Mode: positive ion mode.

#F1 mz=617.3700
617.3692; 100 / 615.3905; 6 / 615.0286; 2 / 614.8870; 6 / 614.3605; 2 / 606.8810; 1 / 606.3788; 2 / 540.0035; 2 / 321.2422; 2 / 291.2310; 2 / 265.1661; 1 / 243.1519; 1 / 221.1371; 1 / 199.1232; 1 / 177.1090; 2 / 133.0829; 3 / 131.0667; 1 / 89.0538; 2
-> Tentative composition C28H57O14+. A better scan would help confirm this. Eluted at 4.6 min.

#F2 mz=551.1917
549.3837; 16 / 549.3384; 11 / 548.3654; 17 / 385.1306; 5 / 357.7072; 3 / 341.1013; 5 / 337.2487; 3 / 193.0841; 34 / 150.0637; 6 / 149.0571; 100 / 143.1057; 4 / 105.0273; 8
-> The ion is C30H31O10+. A better scan would help confirm this. Some main peaks are unassigned, so the spectrum may be mixed. Eluted at 4.5 min.

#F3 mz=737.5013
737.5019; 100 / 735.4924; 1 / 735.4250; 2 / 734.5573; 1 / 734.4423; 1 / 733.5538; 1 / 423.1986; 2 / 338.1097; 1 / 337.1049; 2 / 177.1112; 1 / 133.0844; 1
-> Tentative composition C36H74NaO13+. A better scan would help confirm this. Eluted at 4.7 min.

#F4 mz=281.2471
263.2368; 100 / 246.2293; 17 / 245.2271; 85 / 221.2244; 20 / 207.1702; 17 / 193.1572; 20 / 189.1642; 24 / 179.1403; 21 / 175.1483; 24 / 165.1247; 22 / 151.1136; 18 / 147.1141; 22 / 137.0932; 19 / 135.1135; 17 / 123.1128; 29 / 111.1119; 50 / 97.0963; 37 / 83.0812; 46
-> The ion is C18H33O2+. A better scan would help confirm this. Some main peaks are unassigned, so the spectrum may be mixed. Eluted at 4.5 min.

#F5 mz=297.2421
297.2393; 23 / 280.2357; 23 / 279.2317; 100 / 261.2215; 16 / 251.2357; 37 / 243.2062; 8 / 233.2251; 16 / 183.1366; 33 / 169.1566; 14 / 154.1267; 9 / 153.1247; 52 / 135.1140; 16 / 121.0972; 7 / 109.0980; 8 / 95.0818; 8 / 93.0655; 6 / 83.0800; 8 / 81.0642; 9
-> Ion C18H33O3+, likely [M+H]+ of C18H32O3; structure open. Eluted at 4.7 min.
Peak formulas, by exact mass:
169.1566 C11H21O+
183.1366 C11H19O2+
233.2251 C17H29+ (loss of CH2O2 + H2O)
251.2357 C17H31O+ (loss of CH2O2)
261.2215 C18H29O+ (loss of 2 H2O)
279.2317 C18H31O2+ (loss of H2O)
297.2393 precursor

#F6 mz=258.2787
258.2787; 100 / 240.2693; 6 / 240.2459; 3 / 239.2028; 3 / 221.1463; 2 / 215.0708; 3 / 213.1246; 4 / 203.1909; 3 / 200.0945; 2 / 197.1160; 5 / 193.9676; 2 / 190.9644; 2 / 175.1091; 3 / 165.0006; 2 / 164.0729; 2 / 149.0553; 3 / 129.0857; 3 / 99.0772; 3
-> Tentative composition C16H36NO+. Eluted at 4.5 min.

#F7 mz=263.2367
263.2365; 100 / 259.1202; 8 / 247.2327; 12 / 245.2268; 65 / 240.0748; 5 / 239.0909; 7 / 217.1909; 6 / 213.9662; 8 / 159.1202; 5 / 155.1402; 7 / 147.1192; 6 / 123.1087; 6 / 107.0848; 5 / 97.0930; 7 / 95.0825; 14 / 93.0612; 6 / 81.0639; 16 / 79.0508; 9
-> The ion is C18H31O+. Eluted at 4.5 min.

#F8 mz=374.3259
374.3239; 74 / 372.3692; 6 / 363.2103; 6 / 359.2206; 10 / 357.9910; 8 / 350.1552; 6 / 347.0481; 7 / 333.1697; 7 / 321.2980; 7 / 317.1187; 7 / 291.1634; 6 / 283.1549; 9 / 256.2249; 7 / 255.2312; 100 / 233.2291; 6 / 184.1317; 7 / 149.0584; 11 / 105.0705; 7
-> Tentative composition C21H44NO4+. A better scan would help confirm this. Eluted at 4.4 min.
Peak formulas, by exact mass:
105.0705 C8H9+
184.1317 C10H18NO2+
255.2312 C16H31O2+
256.2249 C15H30NO2+
374.3239 precursor

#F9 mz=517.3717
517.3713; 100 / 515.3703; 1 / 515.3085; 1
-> Tentative composition C26H54NaO8+. A better scan would help confirm this. Eluted at 4.7 min.

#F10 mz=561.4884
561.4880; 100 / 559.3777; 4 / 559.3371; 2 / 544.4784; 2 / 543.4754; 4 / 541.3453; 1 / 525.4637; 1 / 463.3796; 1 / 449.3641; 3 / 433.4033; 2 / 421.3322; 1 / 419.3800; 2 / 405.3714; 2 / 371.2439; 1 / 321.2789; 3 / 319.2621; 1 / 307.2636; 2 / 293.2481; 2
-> Tentative composition C36H65O4+. A better scan would help confirm this. Eluted at 4.6 min.
Peak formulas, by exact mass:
293.2481 C19H33O2+
307.2636 C20H35O2+
319.2621 C21H35O2+
321.2789 C21H37O2+
405.3714 C27H49O2+
421.3322 C26H45O4+
433.4033 C29H53O2+
449.3641 C28H49O4+
463.3796 C29H51O4+ (loss of C7H14)
525.4637 C36H61O2+ (loss of 2 H2O)
543.4754 C36H63O3+ (loss of H2O)
561.4880 precursor

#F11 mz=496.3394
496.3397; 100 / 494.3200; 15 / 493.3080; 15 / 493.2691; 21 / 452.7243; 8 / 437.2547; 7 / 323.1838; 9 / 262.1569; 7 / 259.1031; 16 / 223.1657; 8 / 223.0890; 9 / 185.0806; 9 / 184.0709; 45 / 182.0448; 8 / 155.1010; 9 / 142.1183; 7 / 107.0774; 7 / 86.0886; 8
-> The ion is C24H51NO7P+. A better scan would help confirm this. Eluted at 4.4 min.

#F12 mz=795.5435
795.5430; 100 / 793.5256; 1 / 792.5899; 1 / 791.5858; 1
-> Tentative composition C39H80NaO14+. Another ion of the same compound would help confirm this. Eluted at 4.8 min.

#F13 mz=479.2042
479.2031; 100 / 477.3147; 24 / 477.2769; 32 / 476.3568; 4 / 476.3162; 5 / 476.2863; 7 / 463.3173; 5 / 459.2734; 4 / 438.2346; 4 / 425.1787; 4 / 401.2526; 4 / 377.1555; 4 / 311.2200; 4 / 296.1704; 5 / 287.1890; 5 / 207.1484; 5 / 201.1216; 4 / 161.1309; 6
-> Unassigned. Eluted at 4.4 min.

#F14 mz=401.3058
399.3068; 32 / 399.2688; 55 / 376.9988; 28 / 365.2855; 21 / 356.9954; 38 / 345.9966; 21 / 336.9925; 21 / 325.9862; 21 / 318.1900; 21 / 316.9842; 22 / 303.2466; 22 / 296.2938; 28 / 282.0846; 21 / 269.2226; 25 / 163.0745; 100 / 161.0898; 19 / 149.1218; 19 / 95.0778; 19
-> Tentative composition C26H41O3+. A better scan would help confirm this. Eluted at 4.5 min.

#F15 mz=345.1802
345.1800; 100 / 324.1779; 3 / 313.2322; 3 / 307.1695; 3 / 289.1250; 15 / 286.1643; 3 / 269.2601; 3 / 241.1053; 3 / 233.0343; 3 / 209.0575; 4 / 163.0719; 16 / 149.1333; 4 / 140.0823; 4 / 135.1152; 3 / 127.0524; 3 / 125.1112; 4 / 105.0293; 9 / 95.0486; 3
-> Tentative composition C19H25N2O4+. A better scan would help confirm this. Eluted at 4.4 min.

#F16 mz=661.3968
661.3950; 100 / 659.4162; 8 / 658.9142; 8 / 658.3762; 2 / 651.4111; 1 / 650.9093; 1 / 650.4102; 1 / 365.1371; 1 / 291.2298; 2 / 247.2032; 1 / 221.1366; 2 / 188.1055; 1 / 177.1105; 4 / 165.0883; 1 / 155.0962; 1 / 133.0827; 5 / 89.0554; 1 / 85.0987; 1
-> Tentative composition C30H61O15+. Eluted at 4.6 min.

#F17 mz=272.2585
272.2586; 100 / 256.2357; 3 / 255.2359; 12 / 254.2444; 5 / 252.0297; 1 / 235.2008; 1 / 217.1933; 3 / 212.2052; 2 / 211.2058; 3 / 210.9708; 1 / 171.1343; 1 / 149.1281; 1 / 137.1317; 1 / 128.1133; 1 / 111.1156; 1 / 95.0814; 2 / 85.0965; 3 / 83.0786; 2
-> The ion is C16H34NO2+. Eluted at 4.5 min.

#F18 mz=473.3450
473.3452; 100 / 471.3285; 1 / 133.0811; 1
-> Tentative composition C26H49O7+. A better scan would help confirm this. Eluted at 4.7 min.

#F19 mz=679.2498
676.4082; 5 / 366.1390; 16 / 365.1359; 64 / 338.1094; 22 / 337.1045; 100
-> Tentative composition C38H40NaO10+. Another ion of the same compound would help confirm this. Eluted at 4.5 min.

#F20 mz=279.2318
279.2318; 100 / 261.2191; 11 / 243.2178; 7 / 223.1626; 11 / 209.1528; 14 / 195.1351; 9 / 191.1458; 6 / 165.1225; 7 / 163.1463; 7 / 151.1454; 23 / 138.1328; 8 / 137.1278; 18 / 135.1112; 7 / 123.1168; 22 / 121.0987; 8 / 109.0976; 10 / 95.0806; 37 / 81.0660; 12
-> The ion is C18H31O2+. Eluted at 4.4 min.

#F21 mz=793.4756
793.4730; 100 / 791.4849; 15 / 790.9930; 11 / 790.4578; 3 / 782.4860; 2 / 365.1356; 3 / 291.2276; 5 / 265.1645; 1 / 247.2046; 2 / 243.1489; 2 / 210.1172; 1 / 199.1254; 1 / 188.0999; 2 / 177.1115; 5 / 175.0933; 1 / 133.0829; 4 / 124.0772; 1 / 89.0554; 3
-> Tentative composition C36H73O18+. Eluted at 4.6 min.

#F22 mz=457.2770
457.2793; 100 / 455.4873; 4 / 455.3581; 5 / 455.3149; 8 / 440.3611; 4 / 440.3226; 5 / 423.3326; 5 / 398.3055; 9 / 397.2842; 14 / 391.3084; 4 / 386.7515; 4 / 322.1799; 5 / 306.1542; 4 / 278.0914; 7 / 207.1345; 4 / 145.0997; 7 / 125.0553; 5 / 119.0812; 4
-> Tentative composition C22H42NaO8+. Another ion of the same compound would help confirm this. Eluted at 4.5 min.

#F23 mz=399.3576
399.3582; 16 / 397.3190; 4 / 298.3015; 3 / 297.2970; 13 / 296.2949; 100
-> Likely pendecamaine, CCCCCCCCCCCCCCCC(=O)NCCC[N+](C)(C)CC(=O)[O-] or a close isomer (C23H46N2O3, [M+H]+). A better scan would help confirm this. Eluted at 4.4 min.
Possible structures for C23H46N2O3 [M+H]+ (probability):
pendecamaine, CCCCCCCCCCCCCCCC(=O)NCCC[N+](C)(C)CC(=O)[O-], p=76%
none of these, p=24%
Peak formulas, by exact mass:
296.2949 C19H38NO+
399.3582 precursor

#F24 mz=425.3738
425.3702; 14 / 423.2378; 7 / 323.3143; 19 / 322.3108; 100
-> [M+H]+ of C25H48N2O3; a weak lead is CCCCCCCCC=CCCCCCCCC(=O)NCCC[N+](C)(C)CC(=O)[O-] or something close to it. Eluted at 4.5 min.
Possible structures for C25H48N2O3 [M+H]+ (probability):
CCCCCCCCC=CCCCCCCCC(=O)NCCC[N+](C)(C)CC(=O)[O-], p=69%
none of these, p=31%
Peak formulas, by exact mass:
322.3108 C21H40NO+
425.3702 precursor

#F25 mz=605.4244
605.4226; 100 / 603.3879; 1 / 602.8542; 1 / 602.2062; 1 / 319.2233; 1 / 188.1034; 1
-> The ion is C30H62NaO10+. Another ion of the same compound would help confirm this. Eluted at 4.7 min.

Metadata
Species: Homo sapiens
Instrument: maXis
Sample: material: skin; clinical group: healthy
Project: DrugMetabolism
